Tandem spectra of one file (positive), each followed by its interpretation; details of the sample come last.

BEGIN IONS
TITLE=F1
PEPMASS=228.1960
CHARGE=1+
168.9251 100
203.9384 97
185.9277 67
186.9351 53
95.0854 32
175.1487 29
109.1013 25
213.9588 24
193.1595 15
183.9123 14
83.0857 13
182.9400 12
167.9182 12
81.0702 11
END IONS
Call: Tentative composition C13H26NO2+. The call may need more than this one scan. Much of the strong signal is not assigned to this ion. The spectrum may be mixed. Elutes at 763 s. Collision energy 32.

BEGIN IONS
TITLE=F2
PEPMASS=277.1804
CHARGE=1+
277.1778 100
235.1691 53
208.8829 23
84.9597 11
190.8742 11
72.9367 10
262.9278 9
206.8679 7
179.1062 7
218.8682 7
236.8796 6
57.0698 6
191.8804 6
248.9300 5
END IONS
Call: Neutral losses: C2H2O to 235.1691. By mass alone: 57.0698 C4H9+. No formula scored well. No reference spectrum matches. The spectrum may be mixed. Elutes at 763 s. Collision energy 32.

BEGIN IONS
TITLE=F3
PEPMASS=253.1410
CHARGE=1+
253.1402 100 C12H22NaO4+ (precursor)
98.9844 16
111.0415 13 C4H8NaO2+
165.0888 10 C8H14NaO2+
84.9597 9
238.9467 4
175.0056 3
224.9344 2
99.0801 2 C6H11O+
197.1169 2 C11H17O3+
225.0793 1
95.0854 1 C7H11+
163.0054 1
206.9265 1
END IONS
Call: Tentative composition C12H22NaO4+. The call may need more than this one scan. Estimated probability 0.51. Elutes at 763 s. Collision energy 32.

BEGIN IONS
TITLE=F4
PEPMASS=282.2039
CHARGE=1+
250.1780 100 C13H25NNaO2+
166.0944 12
253.8816 9
165.0913 8
222.1578 7
84.9597 5
208.1059 4
57.0703 4 C4H9+ from *CCCC
END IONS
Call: Likely N,N-bis(2-hydroxyethyl)decanamide, CCCCCCCCCC(=O)N(CCO)CCO (C14H29NO3, [M+Na]+). This ion alone may not settle the call. Estimated probability 0.73. Elutes at 763 s. Collision energy 32.

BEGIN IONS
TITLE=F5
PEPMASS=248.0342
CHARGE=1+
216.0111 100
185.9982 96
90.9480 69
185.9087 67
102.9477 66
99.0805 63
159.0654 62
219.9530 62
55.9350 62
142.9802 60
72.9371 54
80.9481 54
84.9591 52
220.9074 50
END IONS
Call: Likely inorganic or metal-containing ion. Estimated probability 0.80. The spectrum may be mixed. Elutes at 764 s. Collision energy 32.

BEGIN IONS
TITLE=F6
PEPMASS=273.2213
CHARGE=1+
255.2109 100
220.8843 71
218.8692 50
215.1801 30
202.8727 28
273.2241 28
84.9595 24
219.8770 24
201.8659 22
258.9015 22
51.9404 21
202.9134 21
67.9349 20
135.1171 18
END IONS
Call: Composition C19H29O+; not identified further. Much of the strong signal is not assigned to this ion. The spectrum may be mixed. Elutes at 764 s. Collision energy 32.

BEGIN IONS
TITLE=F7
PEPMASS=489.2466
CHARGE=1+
199.0217 100 C6H8NaO6+
489.2443 72 C25H38NaO8+ (precursor)
313.2137 60 C19H30NaO2+
163.0025 10
80.9483 6
181.0119 5 C6H6NaO5+
END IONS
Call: [M+Na]+ of C25H38O8; probably Androsterone glucuronide, CC12CCC3C(CCC4CC(OC5OC(C(=O)O)C(O)C(O)C5O)CCC43C)C1CCC2=O or a near isomer. Likely class: Steroids and steroid derivatives. Estimated probability 0.89. Elutes at 764 s. Collision energy 32.
Ranked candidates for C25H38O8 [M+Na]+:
- Androsterone glucuronide, CC12CCC3C(CCC4CC(OC5OC(C(=O)O)C(O)C(O)C5O)CCC43C)C1CCC2=O: 89%
- 5alpha-dihydrotestosterone 17-O-(beta-glucuronate), CC12CCC(=O)CC1CCC1C2CCC2(C)C(OC3OC(C(=O)O)C(O)C(O)C3O)CCC12: 5%
- other: 6%

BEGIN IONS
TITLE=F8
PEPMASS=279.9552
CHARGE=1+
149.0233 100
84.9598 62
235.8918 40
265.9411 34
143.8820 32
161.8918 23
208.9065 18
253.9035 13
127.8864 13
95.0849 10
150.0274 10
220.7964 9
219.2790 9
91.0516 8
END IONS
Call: Likely inorganic or metal-containing ion. Estimated probability 0.80. Elutes at 764 s. Collision energy 32.

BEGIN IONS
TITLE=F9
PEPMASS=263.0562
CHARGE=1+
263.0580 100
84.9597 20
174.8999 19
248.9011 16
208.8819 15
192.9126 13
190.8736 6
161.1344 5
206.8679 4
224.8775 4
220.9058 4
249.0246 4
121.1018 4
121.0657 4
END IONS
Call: Likely inorganic or metal-containing ion. Estimated probability 0.80. Elutes at 764 s. Collision energy 32.

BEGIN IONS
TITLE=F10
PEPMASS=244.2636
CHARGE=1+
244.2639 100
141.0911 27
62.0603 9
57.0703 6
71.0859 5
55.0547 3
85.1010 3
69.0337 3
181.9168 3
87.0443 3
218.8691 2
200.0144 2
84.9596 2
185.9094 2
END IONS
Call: Tentative composition C15H34NO+. The spectrum may be mixed. Elutes at 764 s. Collision energy 32.

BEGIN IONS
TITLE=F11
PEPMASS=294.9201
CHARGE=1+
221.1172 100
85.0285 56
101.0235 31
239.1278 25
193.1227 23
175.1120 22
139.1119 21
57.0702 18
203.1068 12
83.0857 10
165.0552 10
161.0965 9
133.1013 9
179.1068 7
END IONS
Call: Likely inorganic or metal-containing ion. This scan alone may not settle the call. Estimated probability 0.78. The spectrum may be mixed. Elutes at 765 s. Collision energy 32.

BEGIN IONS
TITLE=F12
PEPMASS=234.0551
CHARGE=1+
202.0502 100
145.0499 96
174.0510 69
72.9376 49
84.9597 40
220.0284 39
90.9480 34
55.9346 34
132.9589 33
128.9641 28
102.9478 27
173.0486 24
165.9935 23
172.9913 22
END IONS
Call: Neutral losses: C5H8 to 165.9935. By mass alone: 145.0499 C6H9O4+. No formula scored well. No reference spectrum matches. Elutes at 765 s. Collision energy 32.

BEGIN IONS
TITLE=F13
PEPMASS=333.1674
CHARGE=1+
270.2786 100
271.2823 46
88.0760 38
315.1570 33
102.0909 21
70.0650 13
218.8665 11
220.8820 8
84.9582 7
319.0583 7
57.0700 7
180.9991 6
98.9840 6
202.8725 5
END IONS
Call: Neutral losses: H2O to 315.1570. By mass alone: 88.0760 C4H10NO+, 70.0650 C4H8N+, 57.0700 C4H9+. No formula scored well. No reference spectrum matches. The spectrum may be mixed. Elutes at 765 s. Collision energy 32.

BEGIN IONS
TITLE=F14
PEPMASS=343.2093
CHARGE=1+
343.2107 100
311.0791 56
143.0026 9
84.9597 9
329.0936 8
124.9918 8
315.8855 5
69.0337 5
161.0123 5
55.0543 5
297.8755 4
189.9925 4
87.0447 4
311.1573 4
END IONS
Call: By mass alone: 87.0447 C4H7O2+, 69.0337 C4H5O+, 55.0543 C4H7+. No formula scored well. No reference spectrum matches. The spectrum may be mixed. Elutes at 766 s. Collision energy 32.

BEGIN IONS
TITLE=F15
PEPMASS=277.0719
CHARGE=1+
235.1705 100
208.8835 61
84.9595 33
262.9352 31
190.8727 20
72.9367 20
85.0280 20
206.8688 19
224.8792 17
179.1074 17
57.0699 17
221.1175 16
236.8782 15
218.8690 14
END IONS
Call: Likely inorganic or metal-containing ion. Estimated probability 0.80. The spectrum may be mixed. Elutes at 766 s. Collision energy 32.

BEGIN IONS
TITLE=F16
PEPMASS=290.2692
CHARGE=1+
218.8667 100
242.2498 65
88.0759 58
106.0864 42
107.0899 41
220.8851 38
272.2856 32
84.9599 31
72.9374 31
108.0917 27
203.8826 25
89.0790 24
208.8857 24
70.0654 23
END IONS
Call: Composition C16H36NO3+; not identified further. This scan alone may not settle the call. The spectrum may be mixed. Elutes at 767 s. Collision energy 32.

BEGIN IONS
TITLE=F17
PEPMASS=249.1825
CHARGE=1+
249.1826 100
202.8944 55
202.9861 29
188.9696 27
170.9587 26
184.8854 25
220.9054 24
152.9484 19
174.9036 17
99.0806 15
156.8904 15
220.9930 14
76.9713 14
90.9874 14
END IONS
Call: Likely inorganic or metal-containing ion. Estimated probability 0.80. The spectrum may be mixed. Elutes at 767 s. Collision energy 32.

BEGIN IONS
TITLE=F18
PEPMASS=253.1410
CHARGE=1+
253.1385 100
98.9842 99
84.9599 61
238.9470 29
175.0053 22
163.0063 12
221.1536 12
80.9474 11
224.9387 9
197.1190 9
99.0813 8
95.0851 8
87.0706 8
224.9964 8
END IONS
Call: By mass alone: 95.0851 C7H11+. No formula scored well. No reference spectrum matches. The spectrum may be mixed. Elutes at 767 s. Collision energy 32.

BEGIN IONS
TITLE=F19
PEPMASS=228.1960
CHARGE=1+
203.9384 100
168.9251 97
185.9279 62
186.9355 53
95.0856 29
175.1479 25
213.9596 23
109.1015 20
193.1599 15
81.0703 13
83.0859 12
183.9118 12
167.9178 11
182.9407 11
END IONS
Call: Tentative composition C13H26NO2+. The call may need more than this one scan. Much of the strong signal is not assigned to this ion. The spectrum may be mixed. Elutes at 767 s. Collision energy 32.

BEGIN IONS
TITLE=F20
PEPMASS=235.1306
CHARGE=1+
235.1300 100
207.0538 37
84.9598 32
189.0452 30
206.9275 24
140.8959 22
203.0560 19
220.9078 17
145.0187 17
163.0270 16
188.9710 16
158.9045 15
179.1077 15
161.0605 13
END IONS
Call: Tentative composition C12H20NaO3+. May be an in-source fragment. Elutes at 768 s. Collision energy 32.

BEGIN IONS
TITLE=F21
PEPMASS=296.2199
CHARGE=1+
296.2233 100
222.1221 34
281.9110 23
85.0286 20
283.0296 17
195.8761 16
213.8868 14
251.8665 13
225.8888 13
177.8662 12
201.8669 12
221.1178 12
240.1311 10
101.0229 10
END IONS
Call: By mass alone: 101.0229 C4H5O3+, 85.0286 C4H5O2+. No formula scored well. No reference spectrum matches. The spectrum may be mixed. Elutes at 768 s. Collision energy 32.

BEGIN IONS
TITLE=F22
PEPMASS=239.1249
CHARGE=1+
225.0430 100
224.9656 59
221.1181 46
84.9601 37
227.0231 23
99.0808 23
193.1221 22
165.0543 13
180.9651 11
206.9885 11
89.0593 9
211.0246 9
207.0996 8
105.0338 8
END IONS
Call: Likely metal adduct ion. Estimated probability 0.93. The spectrum may be mixed. Elutes at 768 s. Collision energy 32.

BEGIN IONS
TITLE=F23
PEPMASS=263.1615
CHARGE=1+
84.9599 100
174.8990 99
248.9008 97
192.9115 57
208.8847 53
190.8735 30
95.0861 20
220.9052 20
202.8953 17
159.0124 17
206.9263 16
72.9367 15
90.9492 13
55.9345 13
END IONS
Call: Likely inorganic or metal-containing ion. Estimated probability 0.80. The spectrum may be mixed. Elutes at 768 s. Collision energy 32.

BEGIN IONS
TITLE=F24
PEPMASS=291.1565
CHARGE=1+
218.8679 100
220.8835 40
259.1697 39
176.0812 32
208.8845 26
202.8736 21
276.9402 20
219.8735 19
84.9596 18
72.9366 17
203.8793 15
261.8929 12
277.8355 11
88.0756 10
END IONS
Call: Likely inorganic or metal-containing ion. Estimated probability 0.80. The spectrum may be mixed. Elutes at 768 s. Collision energy 32.

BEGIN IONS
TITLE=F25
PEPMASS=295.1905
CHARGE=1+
221.1171 100 C13H17O3+
85.0286 55 C4H5O2+
208.8835 30
101.0234 29 C4H5O3+
236.8799 29
277.2209 27
239.1290 26 C13H19O4+
175.1120 26 C12H15O+
193.1240 23
250.8942 23
139.1122 22 C9H15O+
57.0702 19 C4H9+
268.9067 19
254.8875 17
END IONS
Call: Likely formula C17H26O4 ([M+H]+, ion C17H27O4+). This scan alone may not settle the call. Estimated probability 0.77. Elutes at 769 s. Collision energy 32.

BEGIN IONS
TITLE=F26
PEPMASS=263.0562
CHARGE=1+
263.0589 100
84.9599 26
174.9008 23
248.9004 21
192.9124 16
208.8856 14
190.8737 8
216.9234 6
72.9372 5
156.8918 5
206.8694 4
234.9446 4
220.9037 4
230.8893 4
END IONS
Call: Likely inorganic or metal-containing ion. Estimated probability 0.80. Elutes at 769 s. Collision energy 32.

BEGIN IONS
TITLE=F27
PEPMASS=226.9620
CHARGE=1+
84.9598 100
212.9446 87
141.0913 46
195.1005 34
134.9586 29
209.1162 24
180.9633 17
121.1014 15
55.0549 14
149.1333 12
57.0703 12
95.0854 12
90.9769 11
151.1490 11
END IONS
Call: No formula scored well. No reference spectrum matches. The spectrum may be mixed. Elutes at 769 s. Collision energy 32.

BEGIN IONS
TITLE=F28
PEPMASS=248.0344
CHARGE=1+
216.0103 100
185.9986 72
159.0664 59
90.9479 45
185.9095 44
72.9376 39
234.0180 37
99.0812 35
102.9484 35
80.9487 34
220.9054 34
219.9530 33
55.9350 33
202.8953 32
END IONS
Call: Likely inorganic or metal-containing ion. Estimated probability 0.80. Elutes at 769 s. Collision energy 32.

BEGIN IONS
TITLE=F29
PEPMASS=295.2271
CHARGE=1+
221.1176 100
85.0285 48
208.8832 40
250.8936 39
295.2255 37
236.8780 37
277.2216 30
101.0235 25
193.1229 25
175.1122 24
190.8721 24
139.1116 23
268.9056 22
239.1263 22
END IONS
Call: Composition C18H31O3+; not identified further. This scan alone may not settle the call. Much of the strong signal is not assigned to this ion. The spectrum may be mixed. Elutes at 769 s. Collision energy 32.

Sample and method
Source: Homo sapiens
Instrument: Thermo Q Exactive HF-X Orbitrap
Material: NIST SRM 1950 blood plasma
Run type: standard
This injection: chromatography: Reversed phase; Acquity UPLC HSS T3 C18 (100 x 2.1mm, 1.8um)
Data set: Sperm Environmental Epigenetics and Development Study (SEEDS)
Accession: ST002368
